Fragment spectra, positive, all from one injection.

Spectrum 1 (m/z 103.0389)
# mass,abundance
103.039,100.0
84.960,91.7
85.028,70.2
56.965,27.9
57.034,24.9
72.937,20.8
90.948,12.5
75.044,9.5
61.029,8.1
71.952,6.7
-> Ion C4H7O3+, likely [M+H]+ of C4H6O3; structure open. RT 1192 s.

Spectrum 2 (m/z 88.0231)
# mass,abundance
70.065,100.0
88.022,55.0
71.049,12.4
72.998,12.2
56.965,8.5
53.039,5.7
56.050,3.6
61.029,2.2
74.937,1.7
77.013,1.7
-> No confident formula. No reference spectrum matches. RT 1196 s.

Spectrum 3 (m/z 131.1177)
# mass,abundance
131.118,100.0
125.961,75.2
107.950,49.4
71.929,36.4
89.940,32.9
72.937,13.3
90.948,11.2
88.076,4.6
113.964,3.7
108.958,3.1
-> Ion formula C6H15N2O+; adduct and structure open. Some main peaks are unassigned, so the spectrum may be mixed. RT 1190 s.

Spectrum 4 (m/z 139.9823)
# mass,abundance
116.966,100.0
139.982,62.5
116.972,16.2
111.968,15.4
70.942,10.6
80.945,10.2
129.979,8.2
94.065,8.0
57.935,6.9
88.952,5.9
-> Likely inorganic or metal-containing ion. Confidence 0.80. RT 1193 s.

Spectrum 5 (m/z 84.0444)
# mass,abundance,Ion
84.044,100.0,C4H6NO+ precursor
56.050,21.3,C3H6N+ (loss of CO)
60.996,1.4,
79.006,1.3,
81.033,1.0,
66.961,1.0,
72.028,0.9,
-> Ion C4H6NO+, likely [M+H]+ of C4H5NO; structure open. Confidence 0.82. RT 1195 s.

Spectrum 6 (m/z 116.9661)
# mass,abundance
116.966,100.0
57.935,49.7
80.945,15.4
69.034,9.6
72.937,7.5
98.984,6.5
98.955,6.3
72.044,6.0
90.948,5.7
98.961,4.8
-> Likely inorganic or metal-containing ion. Confidence 0.80. RT 1193 s.

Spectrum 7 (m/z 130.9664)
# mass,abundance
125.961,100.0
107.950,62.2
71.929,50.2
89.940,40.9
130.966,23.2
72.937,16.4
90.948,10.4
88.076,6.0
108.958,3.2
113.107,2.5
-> Likely inorganic or metal-containing ion. Confidence 0.80. RT 1188 s.

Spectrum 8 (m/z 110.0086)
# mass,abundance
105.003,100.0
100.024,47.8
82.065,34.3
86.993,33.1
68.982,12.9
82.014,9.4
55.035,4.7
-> Reads as magnesium adduct ion (MgC3H4NO2+). Confidence 0.96. RT 1200 s.

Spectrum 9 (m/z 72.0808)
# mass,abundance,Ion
72.081,100.0,C4H10N+ precursor
55.055,60.7,C4H7+ (loss of NH3)
57.058,22.2,
53.039,2.2,
56.050,2.2,
60.520,1.6,
60.022,1.0,
55.935,0.7,
-> Ion C4H10N+, likely [M+H]+ of C4H9N; structure open. Confidence 0.92. RT 1197 s.
Candidates, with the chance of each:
  Pyrrolidine, C1CCNC1 as [M+H]+ 0.25
  1-amino-2-methylpropan-2-ol, CC(C)(O)CN as [M+H-H2O]+ 0.05
  none of these 0.70

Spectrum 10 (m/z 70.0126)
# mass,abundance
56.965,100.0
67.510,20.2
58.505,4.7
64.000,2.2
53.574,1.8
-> Likely inorganic or metal-containing ion. This scan alone may not settle the call. Confidence 0.78. RT 1193 s.

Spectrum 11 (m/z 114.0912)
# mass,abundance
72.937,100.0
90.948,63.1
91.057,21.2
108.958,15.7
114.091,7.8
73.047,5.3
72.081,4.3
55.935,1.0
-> Best ion formula, uncertain: C6H12NO+. Some main peaks are unassigned, so the spectrum may be mixed. RT 1197 s.

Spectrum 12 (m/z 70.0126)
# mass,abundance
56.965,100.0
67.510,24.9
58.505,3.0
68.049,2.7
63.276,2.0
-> Likely inorganic or metal-containing ion. This scan alone may not settle the call. Confidence 0.78. RT 1186 s.

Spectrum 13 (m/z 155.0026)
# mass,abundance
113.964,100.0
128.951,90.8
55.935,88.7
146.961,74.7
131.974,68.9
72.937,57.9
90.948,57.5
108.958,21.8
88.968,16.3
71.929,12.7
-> Likely inorganic or metal-containing ion. Confidence 0.80. RT 1193 s.

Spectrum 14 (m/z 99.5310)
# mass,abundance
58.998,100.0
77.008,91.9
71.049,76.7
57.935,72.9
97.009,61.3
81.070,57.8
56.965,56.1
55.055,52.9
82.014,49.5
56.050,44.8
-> No confident formula. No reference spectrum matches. RT 1197 s.

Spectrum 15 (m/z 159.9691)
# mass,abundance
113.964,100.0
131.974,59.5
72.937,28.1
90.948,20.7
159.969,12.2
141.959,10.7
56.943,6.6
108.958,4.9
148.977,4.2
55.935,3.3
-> Likely inorganic or metal-containing ion. Confidence 0.80. RT 1188 s.

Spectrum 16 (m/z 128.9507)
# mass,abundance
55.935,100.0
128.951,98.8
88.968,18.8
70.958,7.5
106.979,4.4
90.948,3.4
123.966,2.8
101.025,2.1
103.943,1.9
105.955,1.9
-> Likely inorganic or metal-containing ion. Confidence 0.80. RT 1186 s.

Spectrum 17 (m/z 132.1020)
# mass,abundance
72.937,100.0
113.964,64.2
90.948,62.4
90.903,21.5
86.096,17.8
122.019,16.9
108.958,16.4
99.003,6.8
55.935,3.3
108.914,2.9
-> Ion formula C6H14NO2+; adduct and structure open. Some main peaks are unassigned, so the spectrum may be mixed. RT 1198 s.

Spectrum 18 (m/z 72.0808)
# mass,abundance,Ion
72.081,100.0,C4H10N+ precursor
55.055,60.4,C4H7+ (loss of NH3)
57.058,20.6,
60.520,2.3,
56.050,2.2,
53.039,1.3,
60.022,0.6,
-> Ion C4H10N+, likely [M+H]+ of C4H9N; structure open. Confidence 0.92. RT 1190 s.
Candidates, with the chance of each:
  Pyrrolidine, C1CCNC1 as [M+H]+ 0.12
  1-amino-2-methylpropan-2-ol, CC(C)(O)CN as [M+H-H2O]+ 0.05
  none of these 0.83

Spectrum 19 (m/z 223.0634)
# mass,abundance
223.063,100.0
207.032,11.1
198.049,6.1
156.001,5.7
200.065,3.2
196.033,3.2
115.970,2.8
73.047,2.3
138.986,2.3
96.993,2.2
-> Likely siloxane background ion. Confidence 0.95. RT 1191 s.

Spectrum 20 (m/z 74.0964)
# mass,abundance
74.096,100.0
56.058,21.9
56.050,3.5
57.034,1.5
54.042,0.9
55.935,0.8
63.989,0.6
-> Ion formula C4H12N+; adduct and structure open. RT 1194 s.

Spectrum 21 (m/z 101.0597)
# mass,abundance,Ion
83.086,100.0,
55.055,59.3,C4H7+ (loss of CH2O2)
73.065,50.8,C4H9O+ (loss of CO)
59.049,25.3,C3H7O+ (loss of C2H2O)
101.060,12.3,C5H9O2+ precursor
57.070,6.8,C4H9+ (loss of CO2)
69.033,6.5,C4H5O+ (loss of CH4O)
59.930,5.3,
59.999,3.7,
90.948,3.1,
-> Ion C5H9O2+, likely [M+H]+ of C5H8O2; structure open. Confidence 0.99. RT 1191 s.
Candidates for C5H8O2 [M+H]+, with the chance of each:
  Methyl methacrylate, C=C(C)C(=O)OC 0.20
  Tiglic acid, CC=C(C)C(=O)O 0.05
  none of these 0.75

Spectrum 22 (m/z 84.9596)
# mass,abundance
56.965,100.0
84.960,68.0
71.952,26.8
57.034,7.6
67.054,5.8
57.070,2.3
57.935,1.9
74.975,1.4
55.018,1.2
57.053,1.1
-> Neutral losses: CO to 56.965. No confident formula. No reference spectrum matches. RT 1193 s.

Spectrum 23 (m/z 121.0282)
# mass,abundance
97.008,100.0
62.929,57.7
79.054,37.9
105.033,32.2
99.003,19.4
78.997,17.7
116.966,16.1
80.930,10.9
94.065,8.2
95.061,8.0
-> No confident formula. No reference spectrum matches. RT 1189 s.

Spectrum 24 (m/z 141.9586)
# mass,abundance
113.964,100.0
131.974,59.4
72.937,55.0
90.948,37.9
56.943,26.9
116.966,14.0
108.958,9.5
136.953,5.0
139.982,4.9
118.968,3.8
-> Likely inorganic or metal-containing ion. Confidence 0.80. RT 1194 s.

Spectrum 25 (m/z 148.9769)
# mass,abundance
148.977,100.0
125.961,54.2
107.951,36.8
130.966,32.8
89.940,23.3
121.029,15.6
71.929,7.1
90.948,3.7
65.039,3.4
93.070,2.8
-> Likely inorganic or metal-containing ion. Confidence 0.80. RT 1197 s.

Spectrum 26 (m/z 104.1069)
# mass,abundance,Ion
104.107,100.0,C5H14NO+ precursor
60.081,12.4,C3H10N+ (loss of C2H4O)
58.065,11.8,C3H8N+ (loss of C2H6O)
97.008,9.5,
62.929,4.0,
86.032,1.7,
87.044,0.9,
60.987,0.8,
88.939,0.8,
-> Tentatively Choline, C[N+](C)(C)CCO or a related isomer (C5H14NO, [M]+). Confidence 0.68. RT 1192 s.
Candidates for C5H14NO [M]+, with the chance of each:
  Choline, C[N+](C)(C)CCO 0.45
  none of these 0.55

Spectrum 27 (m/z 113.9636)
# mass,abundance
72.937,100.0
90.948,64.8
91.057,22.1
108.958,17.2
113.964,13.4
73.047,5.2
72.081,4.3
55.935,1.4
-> Reads as iron adduct ion (FeC2H4NO+). Confidence 0.97. RT 1192 s.

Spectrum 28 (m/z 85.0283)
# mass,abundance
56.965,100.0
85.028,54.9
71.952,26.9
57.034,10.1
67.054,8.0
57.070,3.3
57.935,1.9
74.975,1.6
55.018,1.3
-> Ion C4H5O2+, likely [M+H]+ of C4H4O2; structure open. RT 1196 s.

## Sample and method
Sample origin: Homo sapiens
Method: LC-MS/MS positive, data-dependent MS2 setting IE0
Material: plasma
Data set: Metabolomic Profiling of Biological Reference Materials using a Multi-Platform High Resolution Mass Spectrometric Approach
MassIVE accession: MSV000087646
